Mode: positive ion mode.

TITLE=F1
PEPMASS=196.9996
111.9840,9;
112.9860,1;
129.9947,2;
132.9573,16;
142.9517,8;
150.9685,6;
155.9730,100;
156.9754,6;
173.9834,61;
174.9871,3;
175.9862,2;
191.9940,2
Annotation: Likely inorganic or metal-containing ion. Retention time: 828 s.

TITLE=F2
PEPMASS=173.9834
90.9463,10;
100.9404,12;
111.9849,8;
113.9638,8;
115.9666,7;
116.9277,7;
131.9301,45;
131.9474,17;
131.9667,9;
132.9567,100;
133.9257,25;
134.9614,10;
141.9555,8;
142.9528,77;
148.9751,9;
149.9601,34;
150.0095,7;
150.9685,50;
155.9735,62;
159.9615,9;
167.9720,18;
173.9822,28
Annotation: Likely inorganic or metal-containing ion. Retention time: 828 s.

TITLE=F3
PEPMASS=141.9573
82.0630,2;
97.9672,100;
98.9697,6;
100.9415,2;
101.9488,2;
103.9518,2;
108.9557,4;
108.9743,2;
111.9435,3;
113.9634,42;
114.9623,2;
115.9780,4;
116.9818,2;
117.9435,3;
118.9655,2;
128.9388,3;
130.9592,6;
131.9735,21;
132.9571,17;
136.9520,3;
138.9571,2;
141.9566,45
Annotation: Likely inorganic or metal-containing ion. Retention time: 828 s.

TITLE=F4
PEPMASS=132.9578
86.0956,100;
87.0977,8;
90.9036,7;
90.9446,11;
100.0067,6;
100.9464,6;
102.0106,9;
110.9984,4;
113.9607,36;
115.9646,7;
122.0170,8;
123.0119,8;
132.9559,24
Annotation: Probably not a sample metabolite as such: iron adduct ion, FeC2H5O3+. Retention time: 828 s.

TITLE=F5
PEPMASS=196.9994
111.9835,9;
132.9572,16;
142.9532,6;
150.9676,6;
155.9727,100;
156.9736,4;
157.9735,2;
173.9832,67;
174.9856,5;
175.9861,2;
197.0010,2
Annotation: Likely inorganic or metal-containing ion. Retention time: 829 s.

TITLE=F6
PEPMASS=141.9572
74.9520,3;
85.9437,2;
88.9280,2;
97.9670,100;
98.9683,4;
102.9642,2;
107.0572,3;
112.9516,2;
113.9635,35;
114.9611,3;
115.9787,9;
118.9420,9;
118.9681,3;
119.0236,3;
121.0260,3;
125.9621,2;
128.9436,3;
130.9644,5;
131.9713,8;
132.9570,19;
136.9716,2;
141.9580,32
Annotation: Likely inorganic or metal-containing ion. Retention time: 829 s.

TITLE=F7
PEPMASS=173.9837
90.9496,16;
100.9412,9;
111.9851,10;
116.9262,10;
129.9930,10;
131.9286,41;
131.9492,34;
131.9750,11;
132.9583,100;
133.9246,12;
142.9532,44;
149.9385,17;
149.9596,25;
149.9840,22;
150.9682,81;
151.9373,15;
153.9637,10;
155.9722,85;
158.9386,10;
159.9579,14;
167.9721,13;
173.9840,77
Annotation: Likely inorganic or metal-containing ion. Retention time: 830 s.

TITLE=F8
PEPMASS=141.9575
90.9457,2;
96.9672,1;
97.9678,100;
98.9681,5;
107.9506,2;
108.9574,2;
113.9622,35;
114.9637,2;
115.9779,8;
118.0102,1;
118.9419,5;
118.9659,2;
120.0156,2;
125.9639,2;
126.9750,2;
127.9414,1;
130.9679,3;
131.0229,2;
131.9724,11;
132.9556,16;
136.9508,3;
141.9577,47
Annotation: Likely inorganic or metal-containing ion. Retention time: 830 s.

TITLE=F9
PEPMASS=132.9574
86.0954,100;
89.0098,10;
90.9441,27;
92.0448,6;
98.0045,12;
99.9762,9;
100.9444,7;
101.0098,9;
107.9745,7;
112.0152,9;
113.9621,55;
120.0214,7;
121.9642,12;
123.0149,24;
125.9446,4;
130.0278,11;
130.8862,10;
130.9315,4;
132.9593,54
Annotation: Probably not a sample metabolite as such: iron adduct ion, FeC2H5O3+. Retention time: 830 s.

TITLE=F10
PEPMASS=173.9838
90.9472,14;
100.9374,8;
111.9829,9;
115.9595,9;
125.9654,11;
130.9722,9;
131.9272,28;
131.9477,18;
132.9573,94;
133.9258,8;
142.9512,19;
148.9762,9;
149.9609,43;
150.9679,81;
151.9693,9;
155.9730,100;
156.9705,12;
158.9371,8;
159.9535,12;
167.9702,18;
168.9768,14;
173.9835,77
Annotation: Likely inorganic or metal-containing ion. Retention time: 831 s.

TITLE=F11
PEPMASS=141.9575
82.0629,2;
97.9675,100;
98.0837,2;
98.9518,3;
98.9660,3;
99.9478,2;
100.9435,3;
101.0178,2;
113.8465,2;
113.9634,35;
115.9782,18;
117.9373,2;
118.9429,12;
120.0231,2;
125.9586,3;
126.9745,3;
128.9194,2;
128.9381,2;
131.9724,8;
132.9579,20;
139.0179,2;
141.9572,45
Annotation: Likely inorganic or metal-containing ion. Retention time: 831 s.

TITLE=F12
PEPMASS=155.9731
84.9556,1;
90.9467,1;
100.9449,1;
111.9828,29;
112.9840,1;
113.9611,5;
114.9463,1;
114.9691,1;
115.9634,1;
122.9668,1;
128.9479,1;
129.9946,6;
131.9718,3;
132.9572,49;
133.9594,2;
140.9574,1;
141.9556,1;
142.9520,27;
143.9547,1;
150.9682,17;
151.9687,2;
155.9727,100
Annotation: Likely inorganic or metal-containing ion. Retention time: 832 s.

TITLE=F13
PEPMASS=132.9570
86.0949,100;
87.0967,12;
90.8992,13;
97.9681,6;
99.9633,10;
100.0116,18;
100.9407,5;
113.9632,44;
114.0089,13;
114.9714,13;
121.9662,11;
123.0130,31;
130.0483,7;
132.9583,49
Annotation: Probably not a sample metabolite as such: iron adduct ion, FeC2H5O3+. This scan alone may not settle the call. Retention time: 832 s.

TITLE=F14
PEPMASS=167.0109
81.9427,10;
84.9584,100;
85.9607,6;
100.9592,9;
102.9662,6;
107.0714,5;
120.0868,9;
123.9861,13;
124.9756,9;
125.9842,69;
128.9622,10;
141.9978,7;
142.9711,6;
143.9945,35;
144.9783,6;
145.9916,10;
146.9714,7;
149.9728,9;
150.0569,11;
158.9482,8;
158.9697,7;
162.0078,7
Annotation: Probably not a sample metabolite as such: calcium adduct ion, CaC5H7N2O2+. This scan alone may not settle the call. Retention time: 833 s.

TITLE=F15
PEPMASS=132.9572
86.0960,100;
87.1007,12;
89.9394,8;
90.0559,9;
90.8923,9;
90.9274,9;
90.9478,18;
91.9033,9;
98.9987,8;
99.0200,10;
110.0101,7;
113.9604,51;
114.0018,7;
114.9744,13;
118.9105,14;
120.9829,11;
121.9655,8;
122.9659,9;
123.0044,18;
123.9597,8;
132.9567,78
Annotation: Probably not a sample metabolite as such: iron adduct ion, FeC2H5O3+. This scan alone may not settle the call. Retention time: 834 s.

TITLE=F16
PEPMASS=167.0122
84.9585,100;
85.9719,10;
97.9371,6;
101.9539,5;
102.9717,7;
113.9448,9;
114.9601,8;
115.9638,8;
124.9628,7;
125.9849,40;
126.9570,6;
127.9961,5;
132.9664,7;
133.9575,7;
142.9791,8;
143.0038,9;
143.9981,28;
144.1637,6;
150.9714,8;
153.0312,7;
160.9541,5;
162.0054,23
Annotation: Probably not a sample metabolite as such: calcium adduct ion, CaC5H7N2O2+. This scan alone may not settle the call. Retention time: 834 s.

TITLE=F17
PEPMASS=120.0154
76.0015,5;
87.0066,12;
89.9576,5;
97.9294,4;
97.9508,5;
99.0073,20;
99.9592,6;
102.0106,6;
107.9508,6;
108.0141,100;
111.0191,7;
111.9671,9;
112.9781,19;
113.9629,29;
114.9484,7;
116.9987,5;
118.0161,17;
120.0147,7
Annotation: Unknown. Retention time: 834 s.

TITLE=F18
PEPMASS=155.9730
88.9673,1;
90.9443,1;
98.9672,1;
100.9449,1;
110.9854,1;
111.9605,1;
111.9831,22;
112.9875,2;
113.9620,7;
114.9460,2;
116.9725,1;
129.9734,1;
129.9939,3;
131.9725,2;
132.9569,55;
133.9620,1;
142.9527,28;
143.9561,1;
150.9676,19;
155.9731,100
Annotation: Likely inorganic or metal-containing ion. Retention time: 835 s.

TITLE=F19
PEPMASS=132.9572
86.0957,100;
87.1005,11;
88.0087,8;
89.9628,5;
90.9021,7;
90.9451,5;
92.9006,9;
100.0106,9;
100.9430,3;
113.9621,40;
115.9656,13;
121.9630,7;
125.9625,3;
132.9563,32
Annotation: Probably not a sample metabolite as such: iron adduct ion, FeC2H5O3+. Retention time: 835 s.

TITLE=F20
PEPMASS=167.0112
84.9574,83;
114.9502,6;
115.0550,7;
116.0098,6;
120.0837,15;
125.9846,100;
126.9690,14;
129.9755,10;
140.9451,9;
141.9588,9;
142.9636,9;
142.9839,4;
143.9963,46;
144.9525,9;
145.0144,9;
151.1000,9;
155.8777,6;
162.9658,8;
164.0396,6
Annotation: Probably not a sample metabolite as such: calcium adduct ion, CaC5H7N2O2+. Retention time: 835 s.

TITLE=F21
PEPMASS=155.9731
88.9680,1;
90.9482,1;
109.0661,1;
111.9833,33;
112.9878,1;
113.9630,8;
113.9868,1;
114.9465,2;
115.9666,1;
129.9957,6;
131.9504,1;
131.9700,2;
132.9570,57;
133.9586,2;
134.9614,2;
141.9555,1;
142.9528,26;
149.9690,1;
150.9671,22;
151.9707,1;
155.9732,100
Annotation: Likely inorganic or metal-containing ion. Retention time: 836 s.

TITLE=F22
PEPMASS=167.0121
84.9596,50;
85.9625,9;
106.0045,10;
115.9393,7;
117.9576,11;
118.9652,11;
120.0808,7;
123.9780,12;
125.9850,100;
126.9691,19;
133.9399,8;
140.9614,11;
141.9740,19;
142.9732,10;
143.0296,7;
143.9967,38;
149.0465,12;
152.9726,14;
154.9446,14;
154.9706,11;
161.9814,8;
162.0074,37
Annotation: Probably not a sample metabolite as such: calcium adduct ion, CaC5H7N2O2+. This scan alone may not settle the call. Retention time: 836 s.

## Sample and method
Sample origin: Mus musculus
Acquired on: maXis
Dataset: CalTech murine model autism study
Tags: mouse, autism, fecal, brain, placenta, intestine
